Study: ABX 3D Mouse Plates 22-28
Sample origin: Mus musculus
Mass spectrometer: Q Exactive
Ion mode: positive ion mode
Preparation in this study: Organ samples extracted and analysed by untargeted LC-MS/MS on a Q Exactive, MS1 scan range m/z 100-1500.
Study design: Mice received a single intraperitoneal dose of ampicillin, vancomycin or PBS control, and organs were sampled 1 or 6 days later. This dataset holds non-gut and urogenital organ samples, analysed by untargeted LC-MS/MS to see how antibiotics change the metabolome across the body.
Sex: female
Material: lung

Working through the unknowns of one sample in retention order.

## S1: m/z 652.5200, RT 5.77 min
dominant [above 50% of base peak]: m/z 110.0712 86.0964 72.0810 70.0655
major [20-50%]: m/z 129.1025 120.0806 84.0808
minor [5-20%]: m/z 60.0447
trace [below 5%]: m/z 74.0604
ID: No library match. No formula scored well. Low-mass fragments fit 129.1025 C6H13N2O+, 120.0806 C8H10N+, 110.0712 C5H8N3+, 86.0964 C5H12N+, 84.0808 C5H10N+, 72.0810 C4H10N+, 70.0655 C4H8N+, 60.0447 C2H6NO+. Often a marker: 120.0806 (phenylalanine immonium), 110.0712 (histidine immonium), 86.0964 (leucine or isoleucine immonium); isomers are possible.

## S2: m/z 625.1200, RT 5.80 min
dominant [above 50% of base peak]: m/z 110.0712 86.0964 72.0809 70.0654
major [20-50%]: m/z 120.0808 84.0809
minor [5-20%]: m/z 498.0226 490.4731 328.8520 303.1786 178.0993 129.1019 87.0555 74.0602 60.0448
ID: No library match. No formula scored well. Low-mass fragments fit 129.1019 C6H13N2O+, 120.0808 C8H10N+, 110.0712 C5H8N3+, 87.0555 C3H7N2O+, 86.0964 C5H12N+, 84.0809 C5H10N+, 74.0602 C3H8NO+, 72.0809 C4H10N+, 70.0654 C4H8N+, 60.0448 C2H6NO+. Often a marker: 120.0808 (phenylalanine immonium), 110.0712 (histidine immonium), 86.0964 (leucine or isoleucine immonium); isomers are possible.

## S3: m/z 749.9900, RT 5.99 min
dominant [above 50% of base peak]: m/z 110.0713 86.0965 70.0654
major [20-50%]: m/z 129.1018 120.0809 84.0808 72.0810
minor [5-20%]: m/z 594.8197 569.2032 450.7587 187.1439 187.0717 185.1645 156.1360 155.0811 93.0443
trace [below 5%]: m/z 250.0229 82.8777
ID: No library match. No formula scored well. Low-mass fragments fit 155.0811 C7H11N2O2+, 129.1018 C6H13N2O+, 120.0809 C8H10N+, 110.0713 C5H8N3+, 93.0443 C5H5N2+, 86.0965 C5H12N+, 84.0808 C5H10N+, 72.0810 C4H10N+, 70.0654 C4H8N+. Often a marker: 120.0809 (phenylalanine immonium), 110.0713 (histidine immonium), 86.0965 (leucine or isoleucine immonium); isomers are possible.

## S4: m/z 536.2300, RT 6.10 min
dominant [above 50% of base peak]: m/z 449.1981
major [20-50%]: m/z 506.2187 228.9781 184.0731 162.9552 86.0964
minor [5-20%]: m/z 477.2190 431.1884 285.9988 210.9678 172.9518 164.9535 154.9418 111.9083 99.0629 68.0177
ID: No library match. No formula scored well. Mass differences fit CH2O to 506.2187. Low-mass fragments fit 86.0964 C5H12N+.

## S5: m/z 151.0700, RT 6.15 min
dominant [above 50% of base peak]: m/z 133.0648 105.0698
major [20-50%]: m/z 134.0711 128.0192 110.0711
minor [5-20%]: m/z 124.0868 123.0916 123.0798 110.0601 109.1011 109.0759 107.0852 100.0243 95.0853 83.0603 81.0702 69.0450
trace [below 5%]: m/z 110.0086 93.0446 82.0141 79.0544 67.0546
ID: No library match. No formula scored well. Low-mass fragments fit 83.0603 C4H7N2+.

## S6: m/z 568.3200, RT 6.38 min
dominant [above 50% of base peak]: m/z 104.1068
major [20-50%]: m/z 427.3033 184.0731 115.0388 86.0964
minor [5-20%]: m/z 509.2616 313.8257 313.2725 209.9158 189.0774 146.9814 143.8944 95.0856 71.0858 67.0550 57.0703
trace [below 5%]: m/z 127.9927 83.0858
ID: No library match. No formula scored well. Low-mass fragments fit 115.0388 C5H7O3+, 104.1068 C5H14NO+, 95.0856 C7H11+, 86.0964 C5H12N+, 71.0858 C5H11+, 57.0703 C4H9+. Often a marker: 104.1068 (choline); isomers are possible.

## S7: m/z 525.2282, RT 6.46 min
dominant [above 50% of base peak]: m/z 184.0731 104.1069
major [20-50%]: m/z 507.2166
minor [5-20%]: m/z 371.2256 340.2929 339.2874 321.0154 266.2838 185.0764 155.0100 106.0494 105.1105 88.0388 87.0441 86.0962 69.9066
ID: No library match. No formula scored well. Low-mass fragments fit 106.0494 C3H8NO3+, 104.1069 C5H14NO+, 88.0388 C3H6NO2+, 87.0441 C4H7O2+, 86.0962 C5H12N+. Often a marker: 104.1069 (choline); isomers are possible.

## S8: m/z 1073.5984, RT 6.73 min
dominant [above 50% of base peak]: m/z 548.2939 461.2646 341.3044 207.9982 [C3H8NNaO6P+]
major [20-50%]: m/z 443.2518 195.0026 120.9658
minor [5-20%]: m/z 991.8595 546.3497 342.3105 242.7536 203.9635 189.9881 [C3H6NNaO5P+] 176.9917 [C3H7NaO5P+] 146.9819 [C2H5NaO4P+] 71.0858 [C5H11+]
trace [below 5%]: m/z 110.0204 [C3H5NNaO2+] 86.1065 79.0317 57.0704 [C4H9+]
ID: The ion is C48H96N2NaO18P2+.

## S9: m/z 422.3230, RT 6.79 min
dominant [above 50% of base peak]: m/z 155.0101
major [20-50%]: m/z 363.2501 [C20H36NaO4+ loss of C3H9N] 98.9840
minor [5-20%]: m/z 414.8024 156.0135 109.1008 [C8H13+] 95.0858 [C7H11+] 93.8735 83.0856 [C6H11+] 81.0700 [C6H9+] 71.0856 [C5H11+] 67.0545 [C5H7+] 57.0703 [C4H9+]
trace [below 5%]: m/z 51.0581
ID: The ion is C23H45NNaO4+.

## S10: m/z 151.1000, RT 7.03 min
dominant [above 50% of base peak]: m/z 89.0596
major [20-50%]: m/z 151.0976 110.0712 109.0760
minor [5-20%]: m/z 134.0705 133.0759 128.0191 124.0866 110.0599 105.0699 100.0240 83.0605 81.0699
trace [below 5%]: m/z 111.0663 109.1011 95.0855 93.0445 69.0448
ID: Ion C7H11N4+, likely [M+H]+ of C7H10N4; structure open.

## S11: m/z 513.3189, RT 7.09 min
dominant [above 50% of base peak]: m/z 341.3047 [C21H41O3+] 89.0597 [C4H9O2+]
major [20-50%]: m/z 133.0857 [C6H13O3+] 57.0704 [C4H9+]
minor [5-20%]: m/z 342.3084 177.1115 [C8H17O4+] 155.0100 [C3H8O5P+] 85.1015 [C6H13+] 71.0857 [C5H11+]
trace [below 5%]: m/z 368.4131 98.9846 [H4O4P+] 95.0852 [C7H11+]
ID: A weak lead: LPG 18:0, C24H49O9P, [M+H]+.

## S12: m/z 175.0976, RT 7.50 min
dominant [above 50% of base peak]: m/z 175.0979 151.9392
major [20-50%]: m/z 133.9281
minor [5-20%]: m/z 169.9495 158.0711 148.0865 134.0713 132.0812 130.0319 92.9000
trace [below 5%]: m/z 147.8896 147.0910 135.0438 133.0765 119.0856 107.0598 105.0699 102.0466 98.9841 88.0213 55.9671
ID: Tentative composition C9H11N4+. This spectrum alone may not be enough to confirm it.

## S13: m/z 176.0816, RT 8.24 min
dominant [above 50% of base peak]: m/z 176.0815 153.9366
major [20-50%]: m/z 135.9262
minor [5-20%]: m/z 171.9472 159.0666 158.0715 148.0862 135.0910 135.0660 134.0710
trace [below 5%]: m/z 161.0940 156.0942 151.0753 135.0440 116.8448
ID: Tentative composition C9H10N3O+.

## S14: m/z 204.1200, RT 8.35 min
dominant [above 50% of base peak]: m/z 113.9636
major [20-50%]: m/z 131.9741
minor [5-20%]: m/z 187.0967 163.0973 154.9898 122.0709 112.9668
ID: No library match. No formula scored well. Low-mass fragments fit 122.0709 C6H8N3+.

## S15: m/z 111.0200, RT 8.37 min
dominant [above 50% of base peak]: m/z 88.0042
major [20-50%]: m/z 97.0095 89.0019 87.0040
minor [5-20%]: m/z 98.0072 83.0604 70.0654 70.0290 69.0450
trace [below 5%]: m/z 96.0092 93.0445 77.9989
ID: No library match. No formula scored well.
